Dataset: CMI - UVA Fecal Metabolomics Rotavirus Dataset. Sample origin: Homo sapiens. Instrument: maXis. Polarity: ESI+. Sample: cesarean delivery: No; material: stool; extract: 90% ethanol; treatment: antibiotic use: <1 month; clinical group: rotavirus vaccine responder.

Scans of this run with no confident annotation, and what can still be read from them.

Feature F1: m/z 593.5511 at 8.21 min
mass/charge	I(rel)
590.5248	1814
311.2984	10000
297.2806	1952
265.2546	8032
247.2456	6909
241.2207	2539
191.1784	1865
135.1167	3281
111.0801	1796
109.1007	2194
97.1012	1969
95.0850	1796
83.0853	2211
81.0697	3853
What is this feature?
Ion formula C38H73O4+; adduct and structure open. This scan alone may not settle the call.

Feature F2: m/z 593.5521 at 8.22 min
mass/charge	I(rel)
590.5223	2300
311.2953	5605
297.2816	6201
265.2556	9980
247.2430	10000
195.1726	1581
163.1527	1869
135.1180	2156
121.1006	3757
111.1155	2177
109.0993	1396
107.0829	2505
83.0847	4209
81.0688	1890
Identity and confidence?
Ion formula C38H73O4+; adduct and structure open.

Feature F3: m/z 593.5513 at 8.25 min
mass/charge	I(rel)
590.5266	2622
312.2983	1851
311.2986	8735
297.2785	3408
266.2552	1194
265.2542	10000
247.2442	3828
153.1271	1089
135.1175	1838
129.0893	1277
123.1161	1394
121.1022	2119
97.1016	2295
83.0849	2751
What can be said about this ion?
Ion formula C38H73O4+; adduct and structure open. This scan alone may not settle the call.

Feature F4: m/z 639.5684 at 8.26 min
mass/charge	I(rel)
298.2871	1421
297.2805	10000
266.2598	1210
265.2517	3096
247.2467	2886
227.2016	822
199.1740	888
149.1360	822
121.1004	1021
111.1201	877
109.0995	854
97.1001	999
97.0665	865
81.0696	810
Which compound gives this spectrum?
Ion formula probably C38H75N2O5+.

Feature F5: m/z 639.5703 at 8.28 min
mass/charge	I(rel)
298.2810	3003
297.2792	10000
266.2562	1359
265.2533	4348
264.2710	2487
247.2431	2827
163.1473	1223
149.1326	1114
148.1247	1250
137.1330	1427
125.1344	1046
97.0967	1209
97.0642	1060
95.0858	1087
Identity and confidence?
Small ions: 149.1326 C11H17+, 137.1330 C10H17+, 95.0858 C7H11+. Formula: undetermined. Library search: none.

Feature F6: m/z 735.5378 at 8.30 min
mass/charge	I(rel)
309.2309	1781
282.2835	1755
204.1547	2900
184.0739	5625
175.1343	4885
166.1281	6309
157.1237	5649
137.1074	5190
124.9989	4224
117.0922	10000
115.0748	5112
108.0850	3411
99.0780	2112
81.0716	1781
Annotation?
Small ions: 137.1074 C8H13N2+. Formula: undetermined. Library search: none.

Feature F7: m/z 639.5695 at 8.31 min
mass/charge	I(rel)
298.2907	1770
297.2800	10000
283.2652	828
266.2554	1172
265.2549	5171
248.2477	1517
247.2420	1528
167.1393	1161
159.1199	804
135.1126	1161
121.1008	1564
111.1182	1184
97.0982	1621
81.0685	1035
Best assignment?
Small ions: 135.1126 C5H15N2O2+, 121.1008 C9H13+. Formula: undetermined. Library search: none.

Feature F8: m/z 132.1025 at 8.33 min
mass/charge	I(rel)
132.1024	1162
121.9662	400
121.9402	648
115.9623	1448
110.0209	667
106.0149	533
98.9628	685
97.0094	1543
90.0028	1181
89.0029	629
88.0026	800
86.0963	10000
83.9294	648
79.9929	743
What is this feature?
[M+H]+ of C6H13NO2; a weak lead is Leucine, CC(C)CC(N)C(=O)O or something close to it. Class: Carboxylic acids and derivatives.
Fragment ions: 86.0963 C5H12N+; 132.1024 C6H14NO2+ precursor
Ranked candidates for C6H13NO2 [M+H]+: 0.51 Leucine, CC(C)CC(N)C(=O)O; 0.07 Isoleucine, CCC(C)C(N)C(=O)O; 0.42 other
